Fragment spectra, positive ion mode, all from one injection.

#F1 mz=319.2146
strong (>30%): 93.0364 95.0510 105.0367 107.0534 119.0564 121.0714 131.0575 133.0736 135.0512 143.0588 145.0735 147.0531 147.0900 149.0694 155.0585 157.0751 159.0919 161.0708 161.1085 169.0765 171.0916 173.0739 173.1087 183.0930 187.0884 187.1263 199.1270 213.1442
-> Fragments with one fitting formula: 171.0916 C11H11N2+, 169.0765 C11H9N2+, 159.0919 C10H11N2+. Often a marker: 159.0919 (tryptophan immonium); isomers are possible. Retention time: 299 s.

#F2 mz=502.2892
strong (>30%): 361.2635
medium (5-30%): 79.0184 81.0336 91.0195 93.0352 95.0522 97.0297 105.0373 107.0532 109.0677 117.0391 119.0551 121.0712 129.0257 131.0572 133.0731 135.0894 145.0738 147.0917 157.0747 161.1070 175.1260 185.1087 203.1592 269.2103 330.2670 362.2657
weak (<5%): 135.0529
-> Fragments with one fitting formula: 161.1070 C10H13N2+, 147.0917 C9H11N2+, 81.0336 C5H5O+, 79.0184 C5H3O+. Retention time: 300 s.

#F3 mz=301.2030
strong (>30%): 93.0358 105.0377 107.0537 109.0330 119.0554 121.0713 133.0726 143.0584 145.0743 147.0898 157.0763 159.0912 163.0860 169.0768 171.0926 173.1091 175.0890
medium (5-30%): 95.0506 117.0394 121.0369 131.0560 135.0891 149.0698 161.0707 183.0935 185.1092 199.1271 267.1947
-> Fragments with one fitting formula: 159.0912 C10H11N2+, 157.0763 C10H9N2+. Often a marker: 159.0912 (tryptophan immonium); isomers are possible. Retention time: 300 s.

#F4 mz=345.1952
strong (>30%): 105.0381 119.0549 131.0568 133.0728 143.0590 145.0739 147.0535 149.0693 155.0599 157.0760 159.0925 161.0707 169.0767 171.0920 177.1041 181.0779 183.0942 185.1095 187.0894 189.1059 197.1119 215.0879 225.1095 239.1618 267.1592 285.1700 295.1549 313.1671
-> Fragments with one fitting formula: 171.0920 C11H11N2+, 157.0760 C10H9N2+. Retention time: 314 s.

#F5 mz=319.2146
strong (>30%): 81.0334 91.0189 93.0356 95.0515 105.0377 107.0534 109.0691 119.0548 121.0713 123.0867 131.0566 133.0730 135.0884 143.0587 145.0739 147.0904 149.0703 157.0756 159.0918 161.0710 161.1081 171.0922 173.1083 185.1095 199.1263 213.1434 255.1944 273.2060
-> Fragments with one fitting formula: 171.0922 C11H11N2+, 159.0918 C10H11N2+, 157.0756 C10H9N2+, 81.0334 C5H5O+. Often a marker: 159.0918 (tryptophan immonium); isomers are possible. Retention time: 320 s.

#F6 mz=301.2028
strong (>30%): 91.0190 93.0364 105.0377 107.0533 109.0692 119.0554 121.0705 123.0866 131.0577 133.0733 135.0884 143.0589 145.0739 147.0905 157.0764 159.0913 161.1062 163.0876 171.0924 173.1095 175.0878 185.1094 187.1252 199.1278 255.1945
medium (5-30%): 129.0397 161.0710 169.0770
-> Fragments with one fitting formula: 159.0913 C10H11N2+, 157.0764 C10H9N2+. Often a marker: 159.0913 (tryptophan immonium); isomers are possible. Retention time: 321 s.

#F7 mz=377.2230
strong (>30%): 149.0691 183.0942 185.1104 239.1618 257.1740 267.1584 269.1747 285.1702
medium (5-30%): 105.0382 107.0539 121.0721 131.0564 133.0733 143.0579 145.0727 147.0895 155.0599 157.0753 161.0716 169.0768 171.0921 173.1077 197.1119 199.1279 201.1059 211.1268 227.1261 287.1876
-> Fragments with one fitting formula: 173.1077 C11H13N2+, 171.0921 C11H11N2+. Retention time: 328 s.

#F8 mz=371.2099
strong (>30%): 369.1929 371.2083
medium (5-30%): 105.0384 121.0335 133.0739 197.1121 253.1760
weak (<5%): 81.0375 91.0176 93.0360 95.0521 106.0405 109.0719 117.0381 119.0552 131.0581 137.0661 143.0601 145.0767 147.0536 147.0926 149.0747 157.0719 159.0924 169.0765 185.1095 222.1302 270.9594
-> Fragments with one fitting formula: 169.0765 C11H9N2+, 143.0601 C9H7N2+. Candidate ion formulas, none certain: C18H32N2O4P+, score 0.12. Retention time: 329 s.

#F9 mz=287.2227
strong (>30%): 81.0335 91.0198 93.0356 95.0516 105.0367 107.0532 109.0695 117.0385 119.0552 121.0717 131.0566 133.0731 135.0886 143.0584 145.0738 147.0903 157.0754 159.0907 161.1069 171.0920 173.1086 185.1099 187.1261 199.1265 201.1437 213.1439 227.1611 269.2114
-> Mass differences fit H2O to 269.2114. Fragments with one fitting formula: 171.0920 C11H11N2+, 161.1069 C10H13N2+, 81.0335 C5H5O+. Retention time: 330 s.

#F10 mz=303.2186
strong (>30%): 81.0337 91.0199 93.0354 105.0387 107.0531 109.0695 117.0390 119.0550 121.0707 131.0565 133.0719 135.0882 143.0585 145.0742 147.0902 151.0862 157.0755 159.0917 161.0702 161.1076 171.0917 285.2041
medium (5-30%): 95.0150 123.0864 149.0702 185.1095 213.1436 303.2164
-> Fragments with one fitting formula: 171.0917 C11H11N2+, 161.1076 C10H13N2+, 159.0917 C10H11N2+, 157.0755 C10H9N2+, 151.0862 C8H11N2O+, 81.0337 C5H5O+. Often a marker: 159.0917 (tryptophan immonium); isomers are possible. Retention time: 331 s.

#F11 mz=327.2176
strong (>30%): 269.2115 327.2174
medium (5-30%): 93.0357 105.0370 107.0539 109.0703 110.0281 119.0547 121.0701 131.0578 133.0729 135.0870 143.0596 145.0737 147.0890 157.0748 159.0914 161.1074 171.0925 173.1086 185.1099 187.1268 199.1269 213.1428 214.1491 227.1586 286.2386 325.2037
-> Fragments with one fitting formula: 161.1074 C10H13N2+, 159.0914 C10H11N2+. Often a marker: 159.0914 (tryptophan immonium); isomers are possible. Retention time: 331 s.

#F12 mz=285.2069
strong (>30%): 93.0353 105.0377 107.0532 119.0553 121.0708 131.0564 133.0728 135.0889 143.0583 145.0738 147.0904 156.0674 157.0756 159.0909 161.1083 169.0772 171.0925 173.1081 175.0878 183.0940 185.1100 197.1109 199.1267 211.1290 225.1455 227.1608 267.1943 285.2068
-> Fragments with one fitting formula: 157.0756 C10H9N2+. Retention time: 334 s.

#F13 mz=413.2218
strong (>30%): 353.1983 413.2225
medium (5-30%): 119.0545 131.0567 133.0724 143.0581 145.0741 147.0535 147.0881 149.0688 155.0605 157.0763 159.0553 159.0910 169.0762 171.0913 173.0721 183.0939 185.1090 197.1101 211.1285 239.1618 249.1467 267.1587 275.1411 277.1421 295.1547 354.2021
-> Fragments with one fitting formula: 171.0913 C11H11N2+, 157.0763 C10H9N2+. Retention time: 344 s.

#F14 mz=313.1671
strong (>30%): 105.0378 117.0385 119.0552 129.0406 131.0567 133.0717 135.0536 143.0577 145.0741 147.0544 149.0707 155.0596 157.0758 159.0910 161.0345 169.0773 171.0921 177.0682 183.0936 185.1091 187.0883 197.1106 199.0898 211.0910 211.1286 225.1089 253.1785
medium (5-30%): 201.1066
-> Fragments with one fitting formula: 171.0921 C11H11N2+, 157.0758 C10H9N2+. Retention time: 348 s.

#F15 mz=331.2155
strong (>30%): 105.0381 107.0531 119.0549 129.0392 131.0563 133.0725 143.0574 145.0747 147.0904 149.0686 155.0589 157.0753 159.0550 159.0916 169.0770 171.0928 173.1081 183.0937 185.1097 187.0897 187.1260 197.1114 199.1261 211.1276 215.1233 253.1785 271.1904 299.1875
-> Mass differences fit CH4O to 299.1875. Fragments with one fitting formula: 159.0916 C10H11N2+. Often a marker: 159.0916 (tryptophan immonium); isomers are possible. Retention time: 349 s.

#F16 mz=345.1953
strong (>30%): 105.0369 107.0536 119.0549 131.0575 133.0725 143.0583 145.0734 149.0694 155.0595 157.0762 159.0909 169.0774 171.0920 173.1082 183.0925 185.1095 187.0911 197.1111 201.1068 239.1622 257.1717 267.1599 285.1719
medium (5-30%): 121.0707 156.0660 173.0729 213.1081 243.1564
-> Fragments with one fitting formula: 171.0920 C11H11N2+, 157.0762 C10H9N2+, 156.0660 C7H10NO3+. Retention time: 351 s.

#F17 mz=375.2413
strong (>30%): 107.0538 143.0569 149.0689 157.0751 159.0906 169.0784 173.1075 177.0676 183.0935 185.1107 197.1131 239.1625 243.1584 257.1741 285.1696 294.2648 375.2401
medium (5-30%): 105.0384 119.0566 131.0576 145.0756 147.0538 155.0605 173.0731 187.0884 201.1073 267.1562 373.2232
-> Fragments with one fitting formula: 173.1075 C11H13N2+, 145.0756 C9H9N2+. Retention time: 354 s.

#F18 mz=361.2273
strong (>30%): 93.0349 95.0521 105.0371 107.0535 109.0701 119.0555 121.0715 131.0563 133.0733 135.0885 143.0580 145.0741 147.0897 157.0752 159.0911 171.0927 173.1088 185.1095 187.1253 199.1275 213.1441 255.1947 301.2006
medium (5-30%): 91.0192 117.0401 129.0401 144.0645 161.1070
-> Fragments with one fitting formula: 161.1070 C10H13N2+, 159.0911 C10H11N2+. Often a marker: 159.0911 (tryptophan immonium); isomers are possible. Retention time: 360 s.

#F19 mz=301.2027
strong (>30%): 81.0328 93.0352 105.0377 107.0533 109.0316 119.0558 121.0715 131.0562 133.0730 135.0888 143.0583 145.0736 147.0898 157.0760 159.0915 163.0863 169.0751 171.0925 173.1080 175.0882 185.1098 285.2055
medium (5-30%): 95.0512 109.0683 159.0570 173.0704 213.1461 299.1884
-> Fragments with one fitting formula: 159.0915 C10H11N2+, 157.0760 C10H9N2+. Often a marker: 159.0915 (tryptophan immonium); isomers are possible. Retention time: 360 s.

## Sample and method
Species: Sarcophyton glaucum
Mass spectrometer: maXis
This injection: strain: S. glaucum clade F; method: C18 reverse phase, ESI positive, maXis; latitude and longitude as deposited: 6.98 N, 134.22 E; material: soft coral crude extract; extract: dichloromethane-methanol (1:1); setting: Peleliu
Data set: Sarcophyton coral samples from Palau
